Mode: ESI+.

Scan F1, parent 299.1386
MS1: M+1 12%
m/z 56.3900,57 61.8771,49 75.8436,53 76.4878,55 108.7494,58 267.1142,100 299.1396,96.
Best ion formula, uncertain: C17H19N2O3+. A better scan would help confirm this. Some main peaks are unassigned, so the spectrum may be mixed. RT 0.8 min. CE 50.

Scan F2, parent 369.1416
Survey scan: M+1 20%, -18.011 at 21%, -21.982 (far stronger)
m/z 57.0695,69[C4H9+] 82.9293,66 175.8984,68 337.1166,100[C17H18N2NaO4+].
C18H22N2NaO5+; most likely C18H22N2O5 as [M+Na]+. No structure assigned. This ion alone may not settle the call. RT 0.8 min. CE 50.

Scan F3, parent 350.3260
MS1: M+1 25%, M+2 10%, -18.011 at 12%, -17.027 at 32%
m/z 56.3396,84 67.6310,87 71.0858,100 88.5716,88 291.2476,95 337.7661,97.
Best ion formula, uncertain: C19H44NO4+. A better scan would help confirm this. Some main peaks are unassigned, so the spectrum may be mixed. RT 0.8 min. CE 50.

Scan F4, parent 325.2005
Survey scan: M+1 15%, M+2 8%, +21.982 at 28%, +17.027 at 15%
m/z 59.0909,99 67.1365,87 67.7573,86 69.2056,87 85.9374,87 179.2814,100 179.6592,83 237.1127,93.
Best ion formula, uncertain: C18H29O5+. A better scan would help confirm this. Some main peaks are unassigned, so the spectrum may be mixed. RT 0.8 min. CE 50.

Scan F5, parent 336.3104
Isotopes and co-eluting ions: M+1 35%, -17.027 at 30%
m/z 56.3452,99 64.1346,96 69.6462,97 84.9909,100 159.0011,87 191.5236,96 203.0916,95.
The ion is C18H42NO4+. A better scan would help confirm this. Some main peaks are unassigned, so the spectrum may be mixed. RT 0.8 min. CE 50.

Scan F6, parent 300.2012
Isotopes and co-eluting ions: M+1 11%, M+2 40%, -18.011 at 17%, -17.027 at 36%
m/z 66.7932,83 89.0602,100[C4H9O2+] 127.0380,84[C6H7O3+] 149.5288,95.
C12H30NO7+; most likely C12H26O7 as [M+NH4]+. No structure assigned. This ion alone may not settle the call. RT 0.8 min. CE 50.

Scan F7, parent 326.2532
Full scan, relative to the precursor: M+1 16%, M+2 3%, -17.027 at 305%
m/z 59.0493,100[C3H7O+] 88.0122,34 269.9211,27.
Best ion formula, uncertain: C15H36NO6+. RT 0.9 min. CE 50.

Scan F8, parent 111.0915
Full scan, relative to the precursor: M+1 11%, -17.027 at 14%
m/z 40.4351,2 52.8237,3 70.0650,21[C4H8N+] 71.3392,2 87.4811,2 94.7535,3 111.0916,100[C6H11N2+ precursor].
The ion is C6H11N2+. A better scan would help confirm this. RT 0.9 min. CE 50.

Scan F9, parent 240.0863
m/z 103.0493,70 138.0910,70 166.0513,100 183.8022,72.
Best ion formula, uncertain: C11H14NO5+. A better scan would help confirm this. The spectrum may be mixed. RT 0.9 min. CE 50.

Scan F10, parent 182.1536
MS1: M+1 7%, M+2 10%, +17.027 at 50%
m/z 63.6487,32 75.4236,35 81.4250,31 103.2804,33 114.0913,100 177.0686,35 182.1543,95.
The ion is C11H20NO+. A better scan would help confirm this. RT 0.9 min. CE 50.

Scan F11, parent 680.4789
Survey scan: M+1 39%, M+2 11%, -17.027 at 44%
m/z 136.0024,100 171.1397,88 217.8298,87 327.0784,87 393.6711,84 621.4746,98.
The ion is C42H67NO4P+. A better scan would help confirm this. RT 0.9 min. CE 50.

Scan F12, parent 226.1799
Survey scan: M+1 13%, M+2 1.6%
m/z 55.0544,94[C4H7+] 57.0698,46[C4H9+] 69.0700,65[C5H9+] 81.0699,76[C6H9+] 83.0858,64[C6H11+] 95.0856,57[C7H11+] 97.1013,38[C7H13+] 107.0858,60[C8H11+] 121.1012,42[C9H13+] 152.0707,100 180.1757,55 194.0816,31 226.1809,52[C13H24NO2+ precursor].
Best ion formula, uncertain: C13H24NO2+. RT 0.9 min. CE 50.

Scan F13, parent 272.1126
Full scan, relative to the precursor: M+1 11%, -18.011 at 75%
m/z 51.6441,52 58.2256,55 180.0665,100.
The ion is C12H18NO6+. A better scan would help confirm this. Some main peaks are unassigned, so the spectrum may be mixed. RT 0.9 min. CE 50.

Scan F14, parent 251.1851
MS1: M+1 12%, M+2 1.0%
m/z 57.0336,6[C3H5O+] 59.0491,100[C3H7O+] 94.0646,3 102.0554,3 117.0908,5[C6H13O2+] 137.0710,7 149.0713,6 205.1348,5.
Tentatively Tetrapropylene glycol, CC(O)COC(C)COC(C)COC(C)CO (C12H26O5, [M+H]+). Likely class: Organooxygen compounds. RT 0.9 min. CE 50.
Candidates for C12H26O5 [M+H]+, with the chance of each: Tetrapropylene glycol, CC(O)COC(C)COC(C)COC(C)CO (0.51) | CC(O)COCC(C)OC(C)COCC(C)O (0.07) | 1-[2-[2-(2-hydroxypropoxy)propoxy]propoxy]propan-2-ol, CC(O)COCC(C)OCC(C)OCC(C)O (0.06) | 3-[3-[3-(3-hydroxypropoxy)propoxy]propoxy]propan-1-ol, OCCCOCCCOCCCOCCCO (0.04) | something else (0.32)

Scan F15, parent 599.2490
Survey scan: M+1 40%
m/z 225.1016,16[C14H13N2O+] 271.1443,29[C16H19N2O2+] 299.1381,100[C17H19N2O3+] 429.0739,11 452.3741,9.
Best ion formula, uncertain: C33H35N4O7+. RT 0.9 min. CE 50.

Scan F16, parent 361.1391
m/z 209.1081,23[C14H13N2+] 227.0841,22 227.1179,28[C14H15N2O+] 237.1016,25[C15H13N2O+] 241.0975,27[C14H13N2O2+] 254.1055,20[C15H14N2O2+•] 255.1122,100[C15H15N2O2+] 269.1294,21 287.1024,20[C15H15N2O4+] 297.1240,84[C17H17N2O3+] 301.1177,64[C16H17N2O4+] 314.1271,25 329.1502,30 361.1397,24[C18H21N2O6+ precursor].
Best ion formula, uncertain: C18H21N2O6+. The spectrum may be mixed. RT 0.9 min. CE 50.

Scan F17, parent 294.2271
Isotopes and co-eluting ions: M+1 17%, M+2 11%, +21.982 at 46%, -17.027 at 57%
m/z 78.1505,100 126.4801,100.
The ion is C14H32NO5+. A better scan would help confirm this. Some main peaks are unassigned, so the spectrum may be mixed. RT 0.9 min. CE 50.

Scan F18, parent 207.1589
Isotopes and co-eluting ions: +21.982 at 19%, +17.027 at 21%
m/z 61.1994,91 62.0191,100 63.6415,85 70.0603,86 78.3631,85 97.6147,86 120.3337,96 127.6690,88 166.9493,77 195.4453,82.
Best ion formula, uncertain: C10H23O4+. Some main peaks are unassigned, so the spectrum may be mixed. RT 0.9 min. CE 50.

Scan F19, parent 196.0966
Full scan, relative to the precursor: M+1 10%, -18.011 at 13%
m/z 65.9170,12 66.0466,32 93.0574,54[C6H7N+•] 121.0525,36[C7H7NO+•] 149.0471,92[C8H7NO2+•] 167.0582,55[C8H9NO3+•] 181.0734,100[C9H11NO3+•] 196.0967,57[C10H14NO3+ precursor].
C10H14NO3+; most likely C10H13NO3 as [M+H]+. No structure assigned. Likely class: Benzene and substituted derivatives. RT 0.9 min. CE 50.
Candidates for C10H13NO3 [M+H]+, with the chance of each: Damascenine, CNc1c(OC)cccc1C(=O)OC (0.22) | something else (0.78)

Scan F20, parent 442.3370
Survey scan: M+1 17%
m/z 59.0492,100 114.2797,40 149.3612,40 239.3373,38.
Best ion formula, uncertain: C21H48NO8+. A better scan would help confirm this. Some main peaks are unassigned, so the spectrum may be mixed. RT 0.9 min. CE 50.

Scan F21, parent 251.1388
m/z 57.0335,4 59.0491,100[C3H7O+] 69.0699,3 94.0654,2 119.9090,2 137.0712,4[C7H9N2O+] 149.0699,5[C8H9N2O+] 205.1336,8[C12H17N2O+] 251.1382,5[C13H19N2O3+ precursor].
C13H19N2O3+; most likely C13H18N2O3 as [M+H]+. No structure assigned. The spectrum may be mixed. RT 0.9 min. CE 50.

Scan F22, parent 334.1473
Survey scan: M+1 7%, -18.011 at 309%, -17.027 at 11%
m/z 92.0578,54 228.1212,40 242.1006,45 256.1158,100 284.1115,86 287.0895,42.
Best ion formula, uncertain: C17H21N2O5+. What was isolated is the M+1 isotope of that ion. RT 0.9 min. CE 50.

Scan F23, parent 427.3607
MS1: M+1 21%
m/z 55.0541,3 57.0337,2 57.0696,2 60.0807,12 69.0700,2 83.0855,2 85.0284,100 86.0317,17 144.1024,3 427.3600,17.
The ion is C25H48NO4+. Likely class: Fatty Acyls. What was isolated is the M+1 isotope of that ion. RT 0.9 min. CE 50.

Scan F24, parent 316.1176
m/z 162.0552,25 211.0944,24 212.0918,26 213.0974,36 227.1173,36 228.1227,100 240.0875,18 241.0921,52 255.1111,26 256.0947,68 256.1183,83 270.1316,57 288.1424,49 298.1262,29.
Best ion formula, uncertain: C17H18NO5+. This ion alone may not settle the call. The spectrum may be mixed. RT 0.9 min. CE 50.

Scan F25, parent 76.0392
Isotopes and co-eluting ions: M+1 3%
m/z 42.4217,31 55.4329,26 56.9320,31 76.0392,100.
Best ion formula, uncertain: C2H6NO2+. A better scan would help confirm this. RT 0.9 min. CE 50.

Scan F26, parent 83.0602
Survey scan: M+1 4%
m/z 42.0338,100[C2H4N+] 50.5155,2 83.0602,13[C4H7N2+ precursor].
The ion is C4H7N2+. A better scan would help confirm this. RT 0.9 min. CE 50.

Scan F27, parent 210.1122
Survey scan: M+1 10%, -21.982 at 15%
m/z 59.9010,3 61.0576,3 75.8769,3 100.9465,3 122.0955,5[C8H12N+] 136.0757,87[C8H10NO+] 150.0544,4[C8H8NO2+] 150.0911,7[C9H12NO+] 151.0990,6 195.0886,7 210.1124,100[C11H16NO3+ precursor].
C11H16NO3+; most likely C11H15NO3 as [M+H]+. No structure assigned. RT 0.9 min. CE 50.
Candidates for C11H15NO3 [M+H]+, with the chance of each: methyl 2-[4-(dimethylamino)phenyl]-2-hydroxyacetate, COC(=O)C(O)c1ccc(N(C)C)cc1 (0.10) | something else (0.90)

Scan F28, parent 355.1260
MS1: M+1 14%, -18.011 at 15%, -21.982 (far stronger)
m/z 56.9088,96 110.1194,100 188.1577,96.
Best ion formula, uncertain: C17H20N2NaO5+. This ion alone may not settle the call. Some main peaks are unassigned, so the spectrum may be mixed. RT 0.9 min. CE 50.

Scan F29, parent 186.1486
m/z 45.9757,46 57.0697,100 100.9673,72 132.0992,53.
The ion is C10H20NO2+. The spectrum may be mixed. RT 0.9 min. CE 50.

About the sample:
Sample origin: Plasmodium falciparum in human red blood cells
Mass spectrometer: Thermo Orbitrap Exploris 240
Sample metadata: material: red blood cells; strain: PfD7-GFP; time: 8 h; health: infected; dose: 41 µM; chromatography: HILIC; Atlantis Premier BEH Z-HILIC (100 x 2.1mm, 1.7um)
Title: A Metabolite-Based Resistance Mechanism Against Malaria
